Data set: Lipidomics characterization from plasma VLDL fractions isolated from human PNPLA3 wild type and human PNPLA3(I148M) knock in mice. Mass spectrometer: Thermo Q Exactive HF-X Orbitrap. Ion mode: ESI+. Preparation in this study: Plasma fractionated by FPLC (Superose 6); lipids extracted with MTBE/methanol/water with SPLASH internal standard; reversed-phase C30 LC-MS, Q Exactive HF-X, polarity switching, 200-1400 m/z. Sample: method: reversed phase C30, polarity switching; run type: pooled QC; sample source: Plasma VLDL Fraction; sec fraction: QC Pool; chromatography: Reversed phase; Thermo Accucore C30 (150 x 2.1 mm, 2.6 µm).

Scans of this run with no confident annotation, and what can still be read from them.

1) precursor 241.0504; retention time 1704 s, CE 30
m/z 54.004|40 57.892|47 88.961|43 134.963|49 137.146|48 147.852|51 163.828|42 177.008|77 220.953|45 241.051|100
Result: Reads as inorganic or metal-containing ion.

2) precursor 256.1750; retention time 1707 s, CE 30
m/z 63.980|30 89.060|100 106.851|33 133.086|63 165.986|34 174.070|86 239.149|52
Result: [M+NH4]+ of C10H22O6; best candidate, uncertain: pentaethylene glycol, OCCOCCOCCOCCOCCO. The spectrum may be mixed.
Candidates for C10H22O6 [M+NH4]+, with the chance of each: 65% pentaethylene glycol, OCCOCCOCCOCCOCCO; 35% not listed
Peak assignments: 89.060 C4H9O2+ (loss of C6H17NO4); 133.086 C6H13O3+ (loss of C4H13NO3); 239.149 C10H23O6+ (loss of NH3)

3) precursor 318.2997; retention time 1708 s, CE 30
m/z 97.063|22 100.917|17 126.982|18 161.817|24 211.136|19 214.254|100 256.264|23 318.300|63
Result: Tentative composition C18H40NO3+.

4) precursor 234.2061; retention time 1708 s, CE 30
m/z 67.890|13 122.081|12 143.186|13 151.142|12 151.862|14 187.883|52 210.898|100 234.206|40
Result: Reads as inorganic or metal-containing ion. The spectrum may be mixed.

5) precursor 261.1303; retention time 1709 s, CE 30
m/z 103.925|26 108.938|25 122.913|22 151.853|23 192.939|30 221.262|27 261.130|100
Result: Composition C10H22NaO6+; not identified further. This ion alone may not settle the call. The spectrum may be mixed.

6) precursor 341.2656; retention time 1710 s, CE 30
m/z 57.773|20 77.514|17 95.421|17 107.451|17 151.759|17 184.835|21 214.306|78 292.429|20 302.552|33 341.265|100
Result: Tentative composition C18H38NaO4+. This ion alone may not settle the call. Some main peaks are unassigned, so the spectrum may be mixed.

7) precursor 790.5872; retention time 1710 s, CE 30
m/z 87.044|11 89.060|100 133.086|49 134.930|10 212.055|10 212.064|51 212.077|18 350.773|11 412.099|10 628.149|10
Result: Tentative composition C39H84NO14+. The call may need more than this one scan.
Candidates for C39H80O14 [M+NH4]+, with the chance of each: 19% CCCCCCCCCCCCCOCCOCCOCCOCCOCCOCCOCCOCCOCCOCCOCCOCCOCCO; 3% CC(C)CCCCCCCCCCOCCOCCOCCOCCOCCOCCOCCOCCOCCOCCOCCOCCOCCO; 78% not listed
Peak assignments: 87.044 C4H7O2+; 89.060 C4H9O2+; 133.086 C6H13O3+; 212.055 C9H10NO5+; 212.077 C6H14NO7+

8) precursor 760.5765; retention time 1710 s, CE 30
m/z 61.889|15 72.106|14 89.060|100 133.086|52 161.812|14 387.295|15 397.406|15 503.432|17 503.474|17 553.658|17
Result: Small ions: 133.086 C6H13O3+, 89.060 C4H9O2+.

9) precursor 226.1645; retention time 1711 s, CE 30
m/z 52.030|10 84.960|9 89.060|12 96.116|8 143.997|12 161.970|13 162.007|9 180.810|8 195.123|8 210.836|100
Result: Tentative composition C9H24NO5+. The call may need more than this one scan. Some main peaks are unassigned, so the spectrum may be mixed. The spectrum may be mixed.

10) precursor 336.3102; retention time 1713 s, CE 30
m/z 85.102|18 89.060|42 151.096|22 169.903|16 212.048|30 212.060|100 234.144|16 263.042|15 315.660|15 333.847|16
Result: Tentative composition C18H42NO4+. This ion alone may not settle the call. Some main peaks are unassigned, so the spectrum may be mixed.

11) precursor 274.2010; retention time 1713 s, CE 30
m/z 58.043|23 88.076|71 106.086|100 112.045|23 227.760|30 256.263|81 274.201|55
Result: Tentative composition C14H28NO4+. The call may need more than this one scan. The spectrum may be mixed.
Candidates for C14H28NO4 [M]+, with the chance of each: 14% C[N+](C)(CCCCCC(=O)O)CCCCCC(=O)O (in silico); 86% not listed
Peak assignments: 88.076 C4H10NO+ (loss of C10H18O3); 106.086 C4H12NO2+ (loss of C10H16O2); 274.201 C14H28NO4+ precursor

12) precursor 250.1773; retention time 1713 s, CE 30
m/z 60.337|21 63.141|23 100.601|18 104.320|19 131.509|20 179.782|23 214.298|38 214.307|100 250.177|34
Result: Composition C13H25NNaO2+; not identified further. This ion alone may not settle the call. Some main peaks are unassigned, so the spectrum may be mixed.

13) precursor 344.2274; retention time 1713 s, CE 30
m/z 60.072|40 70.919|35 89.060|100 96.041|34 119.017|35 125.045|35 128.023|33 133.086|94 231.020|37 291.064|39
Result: [M+NH4]+ of C14H30O8; best candidate, uncertain: heptaethylene glycol, OCCOCCOCCOCCOCCOCCOCCO.

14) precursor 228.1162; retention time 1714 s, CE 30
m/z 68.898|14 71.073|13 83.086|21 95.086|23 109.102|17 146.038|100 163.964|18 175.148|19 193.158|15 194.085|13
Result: Tentative formulas, best first: C10H18N3OS+ (58% of fragment height). Top candidate: [M+H]+ of C10H17N3OS. If C10H18N3OS+: peaks explained: 146.038 C4H8N3OS+, 109.102 C8H13+, 95.086 C7H11+, 83.086 C6H11+. The spectrum may be mixed.

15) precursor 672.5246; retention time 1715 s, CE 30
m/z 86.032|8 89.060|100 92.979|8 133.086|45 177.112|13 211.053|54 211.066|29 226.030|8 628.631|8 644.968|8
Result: [M+NH4]+ of C34H70O11; a weak lead is CCCCCCCCCCCCCCOCCOCCOCCOCCOCCOCCOCCOCCOCCOCCO or something close to it. Class: Organooxygen compounds.
Candidates for C34H70O11 [M+NH4]+, with the chance of each: 36% CCCCCCCCCCCCCCOCCOCCOCCOCCOCCOCCOCCOCCOCCOCCO; 6% CCCCCCCCCCCCOCCOCCOCCOCCOCCOCCOCCOCCOCCOCCOCC; 58% not listed
Peak assignments: 89.060 C4H9O2+; 133.086 C6H13O3+; 177.112 C8H17O4+
